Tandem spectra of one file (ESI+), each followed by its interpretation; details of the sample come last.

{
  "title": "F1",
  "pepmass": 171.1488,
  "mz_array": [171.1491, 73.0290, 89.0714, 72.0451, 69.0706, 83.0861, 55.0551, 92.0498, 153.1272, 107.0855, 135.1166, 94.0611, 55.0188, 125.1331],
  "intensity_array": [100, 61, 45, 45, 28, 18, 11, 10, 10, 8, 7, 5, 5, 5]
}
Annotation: Likely formula C9H18N2O ([M+H]+, ion C9H19N2O+). Confidence 0.78. Retention time: 1723 s.
Assigned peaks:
  55.0188 C3H3O+ loss of C6H16N2
  55.0551 C4H7+ loss of C5H12N2O
  69.0706 C5H9+ loss of C4H10N2O
  72.0451 C3H6NO+ loss of C6H13N
  83.0861 C6H11+ loss of C3H8N2O
  89.0714 C3H9N2O+ loss of C6H10
  92.0498 C6H6N+ loss of C3H13NO
  107.0855 C8H11+ loss of CH8N2O
  171.1491 C9H19N2O+ precursor
Candidates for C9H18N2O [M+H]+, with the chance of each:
  3-Cyclohexyl-1,1-dimethylurea, CN(C)C(=O)NC1CCCCC1 (17%)
  not listed (83%)

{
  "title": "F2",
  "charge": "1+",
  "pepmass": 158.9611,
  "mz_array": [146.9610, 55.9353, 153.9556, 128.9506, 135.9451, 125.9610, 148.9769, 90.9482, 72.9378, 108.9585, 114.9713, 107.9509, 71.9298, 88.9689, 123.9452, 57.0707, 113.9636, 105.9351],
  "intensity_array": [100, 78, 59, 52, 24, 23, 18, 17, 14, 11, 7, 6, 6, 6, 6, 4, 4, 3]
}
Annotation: Reads as inorganic or metal-containing ion. Confidence 0.80. Retention time: 1724 s.

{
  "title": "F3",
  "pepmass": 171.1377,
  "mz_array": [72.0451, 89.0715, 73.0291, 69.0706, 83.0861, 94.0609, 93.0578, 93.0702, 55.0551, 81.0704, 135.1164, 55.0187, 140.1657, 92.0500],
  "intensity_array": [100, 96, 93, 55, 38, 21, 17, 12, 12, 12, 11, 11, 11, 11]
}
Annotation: Composition C10H19O2+; not identified further. Retention time: 1725 s.

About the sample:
MS platform: Q Exactive
Study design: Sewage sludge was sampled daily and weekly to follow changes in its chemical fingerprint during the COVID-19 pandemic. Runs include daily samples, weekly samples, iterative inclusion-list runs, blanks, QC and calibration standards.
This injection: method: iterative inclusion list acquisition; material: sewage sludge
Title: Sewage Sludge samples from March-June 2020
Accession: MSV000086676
